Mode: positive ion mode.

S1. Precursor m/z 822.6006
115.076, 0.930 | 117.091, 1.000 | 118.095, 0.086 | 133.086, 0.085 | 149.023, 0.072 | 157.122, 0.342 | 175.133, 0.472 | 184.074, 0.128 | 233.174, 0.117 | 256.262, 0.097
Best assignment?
Fragments with one fitting formula: 117.091 C6H13O2+, 115.076 C6H11O2+. Observed at 33.6 min.

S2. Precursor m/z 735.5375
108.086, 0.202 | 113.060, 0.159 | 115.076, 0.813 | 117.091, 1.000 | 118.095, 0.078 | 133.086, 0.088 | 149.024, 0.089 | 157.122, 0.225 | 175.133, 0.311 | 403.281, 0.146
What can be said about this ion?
Fragments with one fitting formula: 117.091 C6H13O2+, 115.076 C6H11O2+, 113.060 C6H9O2+. Observed at 33.0 min.

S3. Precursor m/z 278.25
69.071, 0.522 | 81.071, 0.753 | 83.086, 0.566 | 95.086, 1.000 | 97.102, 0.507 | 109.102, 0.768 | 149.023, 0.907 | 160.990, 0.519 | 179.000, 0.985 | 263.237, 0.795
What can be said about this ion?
Fragments with one fitting formula: 109.102 C8H13+, 97.102 C7H13+, 95.086 C7H11+, 83.086 C6H11+, 81.071 C6H9+, 69.071 C5H9+. Observed at 33.6 min.

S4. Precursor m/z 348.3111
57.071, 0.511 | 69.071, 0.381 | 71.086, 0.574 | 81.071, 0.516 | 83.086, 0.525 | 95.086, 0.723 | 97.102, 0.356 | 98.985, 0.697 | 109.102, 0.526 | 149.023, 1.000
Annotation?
Fragments with one fitting formula: 109.102 C8H13+, 97.102 C7H13+, 95.086 C7H11+, 83.086 C6H11+, 81.071 C6H9+, 71.086 C5H11+, 69.071 C5H9+. Observed at 33.6 min.

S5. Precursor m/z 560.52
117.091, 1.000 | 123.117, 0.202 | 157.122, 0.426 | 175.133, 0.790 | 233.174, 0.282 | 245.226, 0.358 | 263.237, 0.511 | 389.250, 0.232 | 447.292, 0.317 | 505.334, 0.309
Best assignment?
Fragments with one fitting formula: 123.117 C9H15+, 117.091 C6H13O2+. Observed at 33.0 min.

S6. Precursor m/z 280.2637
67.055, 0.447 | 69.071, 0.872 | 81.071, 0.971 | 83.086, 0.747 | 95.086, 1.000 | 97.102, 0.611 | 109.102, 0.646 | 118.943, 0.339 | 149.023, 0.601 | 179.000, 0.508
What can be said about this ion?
Fragments with one fitting formula: 109.102 C8H13+, 97.102 C7H13+, 95.086 C7H11+, 83.086 C6H11+, 81.071 C6H9+, 69.071 C5H9+, 67.055 C5H7+. Observed at 33.7 min.

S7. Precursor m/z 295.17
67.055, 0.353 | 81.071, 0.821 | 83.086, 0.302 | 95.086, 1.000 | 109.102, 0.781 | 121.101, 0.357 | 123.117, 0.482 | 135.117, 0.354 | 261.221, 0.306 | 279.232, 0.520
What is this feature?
Fragments with one fitting formula: 135.117 C10H15+, 123.117 C9H15+, 121.101 C9H13+, 109.102 C8H13+, 95.086 C7H11+, 83.086 C6H11+, 81.071 C6H9+, 67.055 C5H7+. Observed at 33.7 min.

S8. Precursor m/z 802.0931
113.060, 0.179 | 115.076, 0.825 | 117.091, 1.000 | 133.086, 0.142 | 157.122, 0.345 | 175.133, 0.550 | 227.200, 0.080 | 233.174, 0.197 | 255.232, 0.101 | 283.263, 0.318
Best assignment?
Fragments with one fitting formula: 117.091 C6H13O2+, 115.076 C6H11O2+, 113.060 C6H9O2+. Observed at 33.0 min.

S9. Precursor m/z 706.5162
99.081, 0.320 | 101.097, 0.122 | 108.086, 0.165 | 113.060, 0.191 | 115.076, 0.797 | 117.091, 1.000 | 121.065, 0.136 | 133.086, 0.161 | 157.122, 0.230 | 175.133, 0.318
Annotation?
Fragments with one fitting formula: 121.065 C8H9O+, 117.091 C6H13O2+, 115.076 C6H11O2+, 113.060 C6H9O2+, 101.097 C6H13O+, 99.081 C6H11O+. Observed at 33.5 min.

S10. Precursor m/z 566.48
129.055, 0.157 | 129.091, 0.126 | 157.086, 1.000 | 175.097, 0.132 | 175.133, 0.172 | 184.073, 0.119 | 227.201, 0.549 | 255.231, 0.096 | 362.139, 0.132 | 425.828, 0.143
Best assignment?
Fragments with one fitting formula: 129.091 C7H13O2+, 129.055 C6H9O3+. Observed at 32.9 min.

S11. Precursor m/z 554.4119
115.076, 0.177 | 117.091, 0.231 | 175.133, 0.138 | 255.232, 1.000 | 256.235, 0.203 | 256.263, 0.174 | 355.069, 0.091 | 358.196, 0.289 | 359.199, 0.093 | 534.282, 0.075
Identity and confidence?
Fragments with one fitting formula: 117.091 C6H13O2+, 115.076 C6H11O2+. Observed at 33.6 min.

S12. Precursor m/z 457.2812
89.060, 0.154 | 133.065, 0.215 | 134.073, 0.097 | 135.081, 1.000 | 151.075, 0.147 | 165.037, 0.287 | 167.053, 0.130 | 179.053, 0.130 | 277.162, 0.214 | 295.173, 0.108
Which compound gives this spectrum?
Fragments with one fitting formula: 135.081 C9H11O+, 89.060 C4H9O2+. Often a marker: 89.060 (polyethylene glycol unit); isomers are possible. Observed at 33.4 min.

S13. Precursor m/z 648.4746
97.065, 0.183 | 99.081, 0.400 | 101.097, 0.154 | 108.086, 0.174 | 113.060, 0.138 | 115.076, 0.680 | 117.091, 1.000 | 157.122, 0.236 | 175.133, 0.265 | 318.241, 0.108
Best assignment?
Fragments with one fitting formula: 117.091 C6H13O2+, 115.076 C6H11O2+, 113.060 C6H9O2+, 101.097 C6H13O+, 99.081 C6H11O+, 97.065 C6H9O+. Observed at 33.0 min.

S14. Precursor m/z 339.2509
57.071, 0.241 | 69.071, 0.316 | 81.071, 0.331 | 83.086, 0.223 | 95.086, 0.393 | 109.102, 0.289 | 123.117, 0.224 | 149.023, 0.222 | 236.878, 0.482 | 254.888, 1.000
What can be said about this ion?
Fragments with one fitting formula: 123.117 C9H15+, 109.102 C8H13+, 95.086 C7H11+, 83.086 C6H11+, 81.071 C6H9+, 69.071 C5H9+. Observed at 32.9 min.

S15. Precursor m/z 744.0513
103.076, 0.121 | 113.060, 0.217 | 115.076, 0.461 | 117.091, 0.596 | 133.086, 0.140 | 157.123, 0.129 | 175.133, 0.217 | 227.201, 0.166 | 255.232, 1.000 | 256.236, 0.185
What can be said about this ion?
Fragments with one fitting formula: 157.123 C9H17O2+, 117.091 C6H13O2+, 115.076 C6H11O2+, 113.060 C6H9O2+, 103.076 C5H11O2+. Observed at 33.5 min.

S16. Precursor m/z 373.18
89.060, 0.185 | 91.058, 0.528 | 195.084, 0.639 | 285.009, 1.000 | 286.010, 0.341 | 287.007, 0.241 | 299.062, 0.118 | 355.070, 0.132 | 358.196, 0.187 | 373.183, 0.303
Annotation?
Fragments with one fitting formula: 89.060 C4H9O2+. Often a marker: 89.060 (polyethylene glycol unit); isomers are possible. Observed at 33.0 min.

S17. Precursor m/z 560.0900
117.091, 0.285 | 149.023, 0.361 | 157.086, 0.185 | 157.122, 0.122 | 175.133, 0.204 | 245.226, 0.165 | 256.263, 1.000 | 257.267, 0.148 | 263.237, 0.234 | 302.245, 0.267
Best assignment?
Fragments with one fitting formula: 117.091 C6H13O2+. Observed at 33.7 min.

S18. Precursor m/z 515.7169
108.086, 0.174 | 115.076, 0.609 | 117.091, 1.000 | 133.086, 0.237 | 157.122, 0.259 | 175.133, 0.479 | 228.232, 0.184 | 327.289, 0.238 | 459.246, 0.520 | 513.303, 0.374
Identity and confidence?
Fragments with one fitting formula: 117.091 C6H13O2+, 115.076 C6H11O2+. Observed at 33.0 min.

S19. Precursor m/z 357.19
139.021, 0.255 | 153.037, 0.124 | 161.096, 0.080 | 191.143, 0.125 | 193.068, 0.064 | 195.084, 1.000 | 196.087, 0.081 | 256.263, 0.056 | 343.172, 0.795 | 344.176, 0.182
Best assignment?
Not annotated. Observed at 33.6 min.

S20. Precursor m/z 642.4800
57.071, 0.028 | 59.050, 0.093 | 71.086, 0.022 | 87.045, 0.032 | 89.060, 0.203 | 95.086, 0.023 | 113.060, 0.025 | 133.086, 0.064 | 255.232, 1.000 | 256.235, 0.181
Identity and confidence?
Fragments with one fitting formula: 89.060 C4H9O2+, 59.050 C3H7O+. Often a marker: 89.060 (polyethylene glycol unit); isomers are possible. Observed at 33.4 min.

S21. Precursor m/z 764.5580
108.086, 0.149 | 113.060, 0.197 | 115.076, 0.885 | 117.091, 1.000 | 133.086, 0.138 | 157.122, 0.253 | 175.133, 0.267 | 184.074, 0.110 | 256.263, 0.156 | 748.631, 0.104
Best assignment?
Fragments with one fitting formula: 117.091 C6H13O2+, 115.076 C6H11O2+, 113.060 C6H9O2+. Observed at 33.6 min.

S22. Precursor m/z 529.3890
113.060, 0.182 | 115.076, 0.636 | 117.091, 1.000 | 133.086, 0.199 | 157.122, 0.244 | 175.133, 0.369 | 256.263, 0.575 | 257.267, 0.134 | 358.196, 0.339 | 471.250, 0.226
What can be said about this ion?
Fragments with one fitting formula: 117.091 C6H13O2+, 115.076 C6H11O2+, 113.060 C6H9O2+. Observed at 33.6 min.

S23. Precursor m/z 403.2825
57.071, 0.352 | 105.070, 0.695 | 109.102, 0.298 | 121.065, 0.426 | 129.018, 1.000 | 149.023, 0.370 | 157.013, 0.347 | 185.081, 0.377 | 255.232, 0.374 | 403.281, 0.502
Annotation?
Fragments with one fitting formula: 121.065 C8H9O+, 109.102 C8H13+, 105.070 C8H9+, 57.071 C4H9+. Observed at 32.9 min.

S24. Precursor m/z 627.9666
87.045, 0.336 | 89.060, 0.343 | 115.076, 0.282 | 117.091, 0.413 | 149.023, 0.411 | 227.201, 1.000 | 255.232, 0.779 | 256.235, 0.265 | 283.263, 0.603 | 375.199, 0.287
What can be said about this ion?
Fragments with one fitting formula: 117.091 C6H13O2+, 115.076 C6H11O2+, 89.060 C4H9O2+, 87.045 C4H7O2+. Often a marker: 89.060 (polyethylene glycol unit); isomers are possible. Observed at 33.5 min.

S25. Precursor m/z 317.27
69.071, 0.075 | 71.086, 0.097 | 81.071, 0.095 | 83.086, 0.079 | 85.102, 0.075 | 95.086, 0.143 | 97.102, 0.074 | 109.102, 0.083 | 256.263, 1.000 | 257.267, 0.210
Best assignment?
Fragments with one fitting formula: 109.102 C8H13+, 97.102 C7H13+, 95.086 C7H11+, 85.102 C6H13+, 83.086 C6H11+, 81.071 C6H9+, 71.086 C5H11+, 69.071 C5H9+. Observed at 33.7 min.

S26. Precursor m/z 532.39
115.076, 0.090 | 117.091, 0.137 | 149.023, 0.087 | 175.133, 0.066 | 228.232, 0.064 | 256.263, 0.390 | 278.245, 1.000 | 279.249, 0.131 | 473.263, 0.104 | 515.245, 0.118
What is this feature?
Fragments with one fitting formula: 117.091 C6H13O2+, 115.076 C6H11O2+. Observed at 33.7 min.

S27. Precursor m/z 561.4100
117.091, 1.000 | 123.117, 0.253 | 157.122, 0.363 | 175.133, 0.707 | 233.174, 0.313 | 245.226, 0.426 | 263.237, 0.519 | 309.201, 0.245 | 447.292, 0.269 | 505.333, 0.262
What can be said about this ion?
Fragments with one fitting formula: 123.117 C9H15+, 117.091 C6H13O2+. Observed at 33.0 min.

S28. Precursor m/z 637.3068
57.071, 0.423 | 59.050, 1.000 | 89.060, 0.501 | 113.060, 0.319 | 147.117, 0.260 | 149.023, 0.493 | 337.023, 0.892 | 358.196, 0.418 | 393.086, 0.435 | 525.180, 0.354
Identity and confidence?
Fragments with one fitting formula: 147.117 C11H15+, 113.060 C6H9O2+, 89.060 C4H9O2+, 59.050 C3H7O+. Often a marker: 89.060 (polyethylene glycol unit); isomers are possible. Observed at 32.9 min.

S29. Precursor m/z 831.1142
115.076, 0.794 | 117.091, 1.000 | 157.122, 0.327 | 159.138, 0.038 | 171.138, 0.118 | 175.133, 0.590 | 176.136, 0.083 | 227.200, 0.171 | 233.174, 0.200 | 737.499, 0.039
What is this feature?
Fragments with one fitting formula: 117.091 C6H13O2+, 115.076 C6H11O2+. Observed at 32.9 min.

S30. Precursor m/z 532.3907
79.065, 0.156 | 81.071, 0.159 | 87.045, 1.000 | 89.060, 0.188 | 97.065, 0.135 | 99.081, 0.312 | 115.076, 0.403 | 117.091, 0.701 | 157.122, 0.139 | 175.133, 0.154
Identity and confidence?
Fragments with one fitting formula: 117.091 C6H13O2+, 115.076 C6H11O2+, 99.081 C6H11O+, 97.065 C6H9O+, 89.060 C4H9O2+, 87.045 C4H7O2+, 81.071 C6H9+. Often a marker: 89.060 (polyethylene glycol unit); isomers are possible. Observed at 33.0 min.

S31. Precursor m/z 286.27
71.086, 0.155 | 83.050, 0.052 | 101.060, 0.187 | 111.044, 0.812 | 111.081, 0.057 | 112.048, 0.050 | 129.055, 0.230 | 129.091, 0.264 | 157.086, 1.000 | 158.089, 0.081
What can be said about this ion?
Fragments with one fitting formula: 83.050 C5H7O+, 71.086 C5H11+. Observed at 32.9 min.

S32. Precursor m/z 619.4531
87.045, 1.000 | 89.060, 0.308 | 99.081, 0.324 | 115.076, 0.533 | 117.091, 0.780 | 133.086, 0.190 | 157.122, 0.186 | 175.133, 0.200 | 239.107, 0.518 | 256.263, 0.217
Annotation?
Fragments with one fitting formula: 117.091 C6H13O2+, 115.076 C6H11O2+, 99.081 C6H11O+, 89.060 C4H9O2+, 87.045 C4H7O2+. Often a marker: 89.060 (polyethylene glycol unit); isomers are possible. Observed at 33.6 min.

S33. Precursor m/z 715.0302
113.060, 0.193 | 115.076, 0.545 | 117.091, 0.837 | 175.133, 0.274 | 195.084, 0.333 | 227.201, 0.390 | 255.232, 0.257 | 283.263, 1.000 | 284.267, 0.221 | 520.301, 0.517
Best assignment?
Fragments with one fitting formula: 117.091 C6H13O2+, 115.076 C6H11O2+, 113.060 C6H9O2+. Observed at 33.4 min.

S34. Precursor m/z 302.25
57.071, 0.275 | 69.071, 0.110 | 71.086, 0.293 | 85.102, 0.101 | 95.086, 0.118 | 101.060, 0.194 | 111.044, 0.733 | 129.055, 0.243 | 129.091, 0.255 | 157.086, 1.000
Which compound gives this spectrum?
Fragments with one fitting formula: 101.060 C5H9O2+, 95.086 C7H11+, 85.102 C6H13+, 71.086 C5H11+, 69.071 C5H9+. Observed at 33.6 min.

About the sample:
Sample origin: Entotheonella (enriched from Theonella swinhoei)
Instrument: Q Exactive
Preparation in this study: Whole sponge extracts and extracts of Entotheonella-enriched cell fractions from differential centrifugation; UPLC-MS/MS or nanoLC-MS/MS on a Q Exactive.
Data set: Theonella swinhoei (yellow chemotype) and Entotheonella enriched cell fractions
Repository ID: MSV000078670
